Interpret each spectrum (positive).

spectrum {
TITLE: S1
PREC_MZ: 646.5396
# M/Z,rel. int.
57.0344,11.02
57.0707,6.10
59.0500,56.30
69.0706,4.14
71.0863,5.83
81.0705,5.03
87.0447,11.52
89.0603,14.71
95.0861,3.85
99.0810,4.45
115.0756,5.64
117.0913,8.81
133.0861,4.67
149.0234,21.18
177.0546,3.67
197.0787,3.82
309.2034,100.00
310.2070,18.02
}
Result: Low-mass fragments fit 117.0913 C6H13O2+, 115.0756 C6H11O2+, 89.0603 C4H9O2+, 87.0447 C4H7O2+, 81.0705 C6H9+, 71.0863 C5H11+, 59.0500 C3H7O+, 57.0707 C4H9+, 57.0344 C3H5O+. Retention 28.4 min.

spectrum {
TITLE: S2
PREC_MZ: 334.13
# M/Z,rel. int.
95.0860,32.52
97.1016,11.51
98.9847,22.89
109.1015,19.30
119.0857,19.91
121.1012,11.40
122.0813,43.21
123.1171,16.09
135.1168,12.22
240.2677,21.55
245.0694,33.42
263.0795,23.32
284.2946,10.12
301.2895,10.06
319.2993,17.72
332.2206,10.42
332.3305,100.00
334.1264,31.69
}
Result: Low-mass fragments fit 135.1168 C10H15+, 123.1171 C9H15+, 122.0813 C4H12NO3+, 121.1012 C9H13+, 119.0857 C9H11+, 109.1015 C8H13+, 97.1016 C7H13+, 95.0860 C7H11+. Retention 28.4 min.

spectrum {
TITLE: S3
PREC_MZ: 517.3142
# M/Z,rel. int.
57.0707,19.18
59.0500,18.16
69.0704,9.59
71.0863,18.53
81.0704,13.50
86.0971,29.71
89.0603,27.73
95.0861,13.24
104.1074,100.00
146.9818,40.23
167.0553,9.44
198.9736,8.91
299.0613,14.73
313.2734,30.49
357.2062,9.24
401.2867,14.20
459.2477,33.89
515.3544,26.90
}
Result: Low-mass fragments fit 104.1074 C5H14NO+, 95.0861 C7H11+, 89.0603 C4H9O2+, 86.0971 C5H12N+, 81.0704 C6H9+, 71.0863 C5H11+, 69.0704 C5H9+, 59.0500 C3H7O+, 57.0707 C4H9+. Often a marker: 104.1074 (choline), 89.0603 (polyethylene glycol unit), 86.0971 (leucine or isoleucine immonium); isomers are possible. Retention 28.4 min.

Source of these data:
Species: Theonella swinhoei
Acquired on: Q Exactive
Preparation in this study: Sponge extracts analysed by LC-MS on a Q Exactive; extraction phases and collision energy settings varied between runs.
Title: Theonella swinhoei (white chemotype)
